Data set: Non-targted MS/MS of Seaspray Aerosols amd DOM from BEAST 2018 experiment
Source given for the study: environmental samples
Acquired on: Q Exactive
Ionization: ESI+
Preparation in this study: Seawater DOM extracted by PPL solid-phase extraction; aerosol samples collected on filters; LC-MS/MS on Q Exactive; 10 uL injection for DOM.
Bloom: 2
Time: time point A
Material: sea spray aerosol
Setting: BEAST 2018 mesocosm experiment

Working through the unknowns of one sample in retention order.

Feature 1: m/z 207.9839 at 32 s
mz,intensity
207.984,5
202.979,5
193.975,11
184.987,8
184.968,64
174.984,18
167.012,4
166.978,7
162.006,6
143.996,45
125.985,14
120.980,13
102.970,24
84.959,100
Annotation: Reads as inorganic or metal-containing ion. (p = 0.80)

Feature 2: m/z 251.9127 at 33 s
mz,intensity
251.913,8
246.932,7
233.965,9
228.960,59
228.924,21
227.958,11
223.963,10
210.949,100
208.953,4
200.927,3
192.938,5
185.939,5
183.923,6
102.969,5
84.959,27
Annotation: Reads as inorganic or metal-containing ion. (p = 0.80)

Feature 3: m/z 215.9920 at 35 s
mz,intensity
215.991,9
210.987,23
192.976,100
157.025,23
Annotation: Reads as inorganic or metal-containing ion. A better scan would help confirm this. (p = 0.78)

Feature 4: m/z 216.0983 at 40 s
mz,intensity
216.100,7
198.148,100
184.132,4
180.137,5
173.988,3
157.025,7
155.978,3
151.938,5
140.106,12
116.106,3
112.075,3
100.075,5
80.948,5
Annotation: Ion formula probably C11H15NNaO2+. This ion alone may not settle the call.

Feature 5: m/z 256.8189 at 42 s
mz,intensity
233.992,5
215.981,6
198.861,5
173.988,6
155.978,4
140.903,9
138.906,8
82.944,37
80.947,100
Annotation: Reads as inorganic or metal-containing ion. (p = 0.80)

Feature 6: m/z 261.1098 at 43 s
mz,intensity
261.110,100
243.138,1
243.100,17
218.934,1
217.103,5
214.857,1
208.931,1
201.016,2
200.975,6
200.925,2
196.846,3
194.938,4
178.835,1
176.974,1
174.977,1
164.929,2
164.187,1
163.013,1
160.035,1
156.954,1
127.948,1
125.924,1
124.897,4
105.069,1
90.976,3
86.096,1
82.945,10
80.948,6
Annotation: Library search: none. No formula scored well. Neutral losses: H2O to 243.100. Small ions: 86.096 C5H12N+.

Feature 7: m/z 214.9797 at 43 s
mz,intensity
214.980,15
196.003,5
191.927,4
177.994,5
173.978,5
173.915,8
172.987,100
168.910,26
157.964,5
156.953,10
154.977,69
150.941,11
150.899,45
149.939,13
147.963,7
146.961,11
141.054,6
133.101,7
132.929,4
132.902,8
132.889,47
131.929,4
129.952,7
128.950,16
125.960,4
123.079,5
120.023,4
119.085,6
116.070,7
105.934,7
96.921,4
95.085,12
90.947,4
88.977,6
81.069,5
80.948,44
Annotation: Reads as inorganic or metal-containing ion. (p = 0.80)

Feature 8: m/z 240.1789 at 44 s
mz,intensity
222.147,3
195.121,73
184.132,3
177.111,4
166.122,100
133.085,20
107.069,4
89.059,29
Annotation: Ion formula C10H26NO5+; adduct and structure open. A better scan would help confirm this.
